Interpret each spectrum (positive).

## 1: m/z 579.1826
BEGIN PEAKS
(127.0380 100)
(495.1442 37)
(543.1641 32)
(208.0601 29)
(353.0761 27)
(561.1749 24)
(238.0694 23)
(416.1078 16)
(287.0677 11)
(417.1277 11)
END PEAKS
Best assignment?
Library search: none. Formula candidates: C30H26F3N4O5+ (score 0.25, explains 96%). Losses from the precursor: C6H10O5 to 417.1277. Retention time: 38 s.

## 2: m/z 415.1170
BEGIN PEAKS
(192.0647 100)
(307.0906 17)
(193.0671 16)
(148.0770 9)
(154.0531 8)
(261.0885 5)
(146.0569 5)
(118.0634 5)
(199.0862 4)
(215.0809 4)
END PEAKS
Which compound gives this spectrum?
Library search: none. No confident formula. Retention time: 110 s.

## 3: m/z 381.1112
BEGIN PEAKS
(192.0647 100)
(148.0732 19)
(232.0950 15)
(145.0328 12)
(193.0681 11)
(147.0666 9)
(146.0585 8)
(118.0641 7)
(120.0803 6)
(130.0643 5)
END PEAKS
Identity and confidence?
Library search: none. Formula candidates: C17H21N2O6S+ (score 0.45, explains 91%). Low-mass fragments fit 130.0643 C9H8N+, 120.0803 C8H10N+, 118.0641 C8H8N+. Retention time: 237 s.

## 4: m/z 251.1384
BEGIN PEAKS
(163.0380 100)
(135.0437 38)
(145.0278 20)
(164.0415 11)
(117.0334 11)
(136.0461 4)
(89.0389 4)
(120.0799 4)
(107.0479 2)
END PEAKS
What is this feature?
Likely Caffeoyl putrescin, NCCCCNC(=O)C=Cc1ccc(O)c(O)c1 (C13H18N2O3, [M+H]+). Class: Cinnamic acids and derivatives. (p = 0.88). Retention time: 43 s.
Ranked candidates for C13H18N2O3 [M+H]+: Caffeoyl putrescin, NCCCCNC(=O)C=Cc1ccc(O)c(O)c1: 88% | something else: 12%
Annotated peaks: 163.0380 = C9H7O3+ caffeoyl acylium | 135.0437 = C8H7O2+ from *C=Cc1ccc(O)c(O)c1 | 117.0334 = C8H5O+

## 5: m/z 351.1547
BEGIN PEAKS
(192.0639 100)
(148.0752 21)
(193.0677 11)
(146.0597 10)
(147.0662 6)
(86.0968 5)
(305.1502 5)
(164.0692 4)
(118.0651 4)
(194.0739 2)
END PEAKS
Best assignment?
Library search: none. No confident formula. Losses from the precursor: C8H13NO5 to 148.0752. Low-mass fragments fit 86.0968 C5H12N+. Retention time: 231 s.

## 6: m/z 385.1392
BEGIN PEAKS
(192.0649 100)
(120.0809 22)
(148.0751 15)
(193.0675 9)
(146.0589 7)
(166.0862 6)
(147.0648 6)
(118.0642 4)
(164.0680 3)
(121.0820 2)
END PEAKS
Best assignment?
Tentative composition C20H21N2O6+. Class: Carboxylic acids and derivatives. (p = 0.60). Retention time: 242 s.
Annotated peaks: 192.0649 = C10H10NO3+ | 166.0862 = C9H12NO2+ | 148.0751 = C9H10NO+ | 147.0648 = C6H11O4+ | 146.0589 = C9H8NO+ | 120.0809 = C8H10N+

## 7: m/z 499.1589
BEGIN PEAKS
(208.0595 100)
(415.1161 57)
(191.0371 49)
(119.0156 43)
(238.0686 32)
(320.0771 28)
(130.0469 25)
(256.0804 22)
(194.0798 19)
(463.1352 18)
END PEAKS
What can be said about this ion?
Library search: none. No confident formula. Losses from the precursor: 2 H2O to 463.1352. Retention time: 35 s.

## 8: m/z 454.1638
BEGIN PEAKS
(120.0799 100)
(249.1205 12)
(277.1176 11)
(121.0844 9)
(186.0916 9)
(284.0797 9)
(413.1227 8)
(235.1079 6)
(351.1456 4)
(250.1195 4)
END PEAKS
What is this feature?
Ion C20H28N3O7S+, likely [M+H]+ of C20H27N3O7S; structure open. Class: Carboxylic acids and derivatives. (p = 0.82). Retention time: 182 s.
Ranked candidates for C20H27N3O7S [M+H]+: C=CC[S+]([O-])CC(NC(=O)C(Cc1ccccc1)NC(=O)CCC(N)C(=O)O)C(=O)O (in silico): 16% | something else: 84%
Annotated peaks: 284.0797 = C9H18NO7S+ | 277.1176 = C14H17N2O4+ | 250.1195 = C9H20N3O3S+ | 249.1205 = C13H17N2O3+ | 235.1079 = C12H15N2O3+ | 186.0916 = C12H12NO+ | 120.0799 = C8H10N+

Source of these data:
Source given for the study: food metagenome
MS platform: maXis
Study design: A broad survey of food and beverage samples (plant, animal, fungal, complex foods and drinks) profiled by untargeted LC-MS/MS after a standard ethanol extraction. The design is a reference catalogue of many food types rather than a controlled intervention.
Material: curry_paste
Method: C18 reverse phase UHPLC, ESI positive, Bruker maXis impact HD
Food category: food_source_plant
Extract: ethanol-water (19:1)
Setting: solid material, frozen
Study: GFOP - Food - Beverage - Data set 1
Tags: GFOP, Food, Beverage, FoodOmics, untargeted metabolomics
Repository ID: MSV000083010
